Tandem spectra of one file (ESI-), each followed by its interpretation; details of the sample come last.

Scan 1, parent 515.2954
{70.0273, 1} | {96.0068, 1} | {113.0343, 1} | {114.0179, 7} | {131.0487, 11} | {144.1115, 1} | {166.1019, 4} | {183.1290, 1} |
{201.1362, 2} | {215.1483, 5} | {241.1280, 1} | {272.1694, 1} | {382.2628, 13} | {383.2497, 1} | {400.2667, 48} = C17H34N7O4- | {401.2765, 1} |
{471.2922, 1} | {497.2892, 4} | {513.6720, 1} | {515.2943, 100} = precursor
Assignment: Ion formula probably C21H39N8O7-. (p = 0.65). Retention 8.7 min.

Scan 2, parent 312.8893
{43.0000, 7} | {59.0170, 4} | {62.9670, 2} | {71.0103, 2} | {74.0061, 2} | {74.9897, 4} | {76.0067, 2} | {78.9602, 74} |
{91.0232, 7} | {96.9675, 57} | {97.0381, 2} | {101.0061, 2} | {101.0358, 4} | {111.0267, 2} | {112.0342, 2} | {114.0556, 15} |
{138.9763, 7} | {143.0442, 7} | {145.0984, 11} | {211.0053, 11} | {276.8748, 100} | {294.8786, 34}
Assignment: Likely inorganic or metal-containing ion. This scan alone may not settle the call. (p = 0.78) The spectrum may be mixed. Retention 8.8 min.

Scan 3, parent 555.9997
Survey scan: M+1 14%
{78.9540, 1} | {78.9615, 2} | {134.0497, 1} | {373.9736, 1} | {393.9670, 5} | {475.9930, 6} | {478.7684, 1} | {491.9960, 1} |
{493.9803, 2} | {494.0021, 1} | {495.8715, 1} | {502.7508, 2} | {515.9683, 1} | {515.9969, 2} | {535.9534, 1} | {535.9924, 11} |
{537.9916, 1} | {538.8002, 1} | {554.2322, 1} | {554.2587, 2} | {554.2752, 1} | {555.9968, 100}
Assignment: Precursor loses HF to 535.9924. Ranked ion formulas (unconfirmed): C17H17BrF2N3O11- 0.18; C20H16BrFN3O10- 0.17; C20H10F3N3O11P- 0.17. Retention 9.6 min.

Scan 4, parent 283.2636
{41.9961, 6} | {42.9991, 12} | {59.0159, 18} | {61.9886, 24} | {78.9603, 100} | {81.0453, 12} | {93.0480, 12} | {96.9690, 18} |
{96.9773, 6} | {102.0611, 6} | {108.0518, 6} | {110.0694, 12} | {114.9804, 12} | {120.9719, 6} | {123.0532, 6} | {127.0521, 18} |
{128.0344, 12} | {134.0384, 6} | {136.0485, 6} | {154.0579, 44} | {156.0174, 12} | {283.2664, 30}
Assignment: Ion formula C18H35O2-; adduct and structure open. This scan alone may not settle the call. Some main peaks are unassigned, so the spectrum may be mixed. The spectrum may be mixed. Retention 9.6 min.

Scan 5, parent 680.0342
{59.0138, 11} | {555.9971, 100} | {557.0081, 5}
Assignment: Fragments with one fitting formula: 59.0138 C2H3O2-. Ranked ion formulas (unconfirmed): C19H23NO24P- 0.09. Retention 9.6 min.

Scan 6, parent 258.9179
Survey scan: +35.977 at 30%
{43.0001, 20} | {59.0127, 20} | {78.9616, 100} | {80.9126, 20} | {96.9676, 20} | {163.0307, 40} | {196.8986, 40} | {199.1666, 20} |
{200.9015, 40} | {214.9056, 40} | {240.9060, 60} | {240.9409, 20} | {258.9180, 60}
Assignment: Likely inorganic or metal-containing ion. (p = 0.65). Retention 9.7 min.

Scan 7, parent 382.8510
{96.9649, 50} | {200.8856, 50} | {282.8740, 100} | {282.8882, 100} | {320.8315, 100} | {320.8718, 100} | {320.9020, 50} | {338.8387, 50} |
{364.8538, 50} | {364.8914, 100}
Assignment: Likely inorganic or metal-containing ion. (p = 0.65) The spectrum may be mixed. Retention 9.7 min.

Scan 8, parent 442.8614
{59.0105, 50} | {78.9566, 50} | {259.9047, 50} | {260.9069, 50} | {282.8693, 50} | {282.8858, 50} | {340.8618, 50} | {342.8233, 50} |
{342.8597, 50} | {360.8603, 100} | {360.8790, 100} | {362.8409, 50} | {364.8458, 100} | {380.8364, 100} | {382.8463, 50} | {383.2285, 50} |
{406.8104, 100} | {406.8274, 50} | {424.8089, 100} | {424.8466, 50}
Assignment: Likely inorganic or metal-containing ion. (p = 0.65). Retention 9.7 min.

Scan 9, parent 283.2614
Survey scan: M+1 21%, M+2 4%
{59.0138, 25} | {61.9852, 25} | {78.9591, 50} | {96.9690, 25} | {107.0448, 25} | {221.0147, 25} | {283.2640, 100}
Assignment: Ion formula C18H35O2-; adduct and structure open. This scan alone may not settle the call. Some main peaks are unassigned, so the spectrum may be mixed. Retention 9.7 min.

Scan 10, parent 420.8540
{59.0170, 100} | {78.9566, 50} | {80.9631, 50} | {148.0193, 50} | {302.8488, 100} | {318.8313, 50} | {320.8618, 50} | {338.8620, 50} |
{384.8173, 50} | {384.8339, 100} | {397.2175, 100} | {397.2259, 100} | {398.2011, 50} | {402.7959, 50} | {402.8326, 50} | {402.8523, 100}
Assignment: Likely inorganic or metal-containing ion. (p = 0.65). Retention 9.7 min.

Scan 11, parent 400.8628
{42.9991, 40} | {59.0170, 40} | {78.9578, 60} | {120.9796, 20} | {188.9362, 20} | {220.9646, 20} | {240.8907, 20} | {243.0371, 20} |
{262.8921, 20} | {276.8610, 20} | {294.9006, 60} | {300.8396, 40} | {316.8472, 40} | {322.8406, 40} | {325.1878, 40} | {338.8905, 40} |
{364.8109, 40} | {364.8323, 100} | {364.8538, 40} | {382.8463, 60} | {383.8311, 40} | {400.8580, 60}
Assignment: Likely inorganic or metal-containing ion. (p = 0.65). Retention 9.7 min.

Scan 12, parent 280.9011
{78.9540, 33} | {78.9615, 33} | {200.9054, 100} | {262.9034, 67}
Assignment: Likely inorganic or metal-containing ion. (p = 0.65). Retention 9.7 min.

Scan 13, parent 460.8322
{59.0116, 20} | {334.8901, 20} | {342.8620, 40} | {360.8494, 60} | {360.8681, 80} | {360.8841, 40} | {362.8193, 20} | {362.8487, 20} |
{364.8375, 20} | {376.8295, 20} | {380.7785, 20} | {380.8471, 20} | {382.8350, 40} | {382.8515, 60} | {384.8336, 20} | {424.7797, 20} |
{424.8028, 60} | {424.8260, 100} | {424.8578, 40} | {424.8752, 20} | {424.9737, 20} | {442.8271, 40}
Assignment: Likely inorganic or metal-containing ion. (p = 0.65) The spectrum may be mixed. Retention 9.8 min.

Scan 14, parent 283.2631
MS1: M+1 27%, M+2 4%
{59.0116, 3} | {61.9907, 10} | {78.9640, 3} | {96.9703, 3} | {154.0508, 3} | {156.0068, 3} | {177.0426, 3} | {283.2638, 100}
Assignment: Ion formula probably C18H35O2-. This scan alone may not settle the call. Retention 9.8 min.

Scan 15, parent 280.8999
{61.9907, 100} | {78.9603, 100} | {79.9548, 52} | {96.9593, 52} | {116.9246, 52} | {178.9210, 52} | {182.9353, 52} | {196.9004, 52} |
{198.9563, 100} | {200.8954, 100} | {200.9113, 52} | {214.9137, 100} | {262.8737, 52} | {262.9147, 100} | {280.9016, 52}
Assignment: Likely inorganic or metal-containing ion. (p = 0.65) The spectrum may be mixed. Retention 9.8 min.

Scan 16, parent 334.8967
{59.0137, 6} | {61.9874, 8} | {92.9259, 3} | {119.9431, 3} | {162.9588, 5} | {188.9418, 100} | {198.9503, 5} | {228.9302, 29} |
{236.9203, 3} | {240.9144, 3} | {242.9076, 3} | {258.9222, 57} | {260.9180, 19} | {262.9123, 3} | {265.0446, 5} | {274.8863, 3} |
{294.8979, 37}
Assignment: Likely inorganic or metal-containing ion. (p = 0.80) The spectrum may be mixed. Retention 10.2 min.

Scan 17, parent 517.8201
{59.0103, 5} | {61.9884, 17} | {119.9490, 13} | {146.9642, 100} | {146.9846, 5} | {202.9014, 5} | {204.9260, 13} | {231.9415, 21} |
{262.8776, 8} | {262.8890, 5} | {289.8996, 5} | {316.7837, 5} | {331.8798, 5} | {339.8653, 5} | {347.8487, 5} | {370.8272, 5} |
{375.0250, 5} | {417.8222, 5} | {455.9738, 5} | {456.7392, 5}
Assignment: Likely inorganic or metal-containing ion. This scan alone may not settle the call. (p = 0.74). Retention 11.4 min.

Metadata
Organism: Homo sapiens
MS platform: ABI Sciex 6600 TripleTOF
Strain: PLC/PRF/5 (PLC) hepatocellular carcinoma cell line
Genotype: circLARP2 knockout
Material: Cultured cells
This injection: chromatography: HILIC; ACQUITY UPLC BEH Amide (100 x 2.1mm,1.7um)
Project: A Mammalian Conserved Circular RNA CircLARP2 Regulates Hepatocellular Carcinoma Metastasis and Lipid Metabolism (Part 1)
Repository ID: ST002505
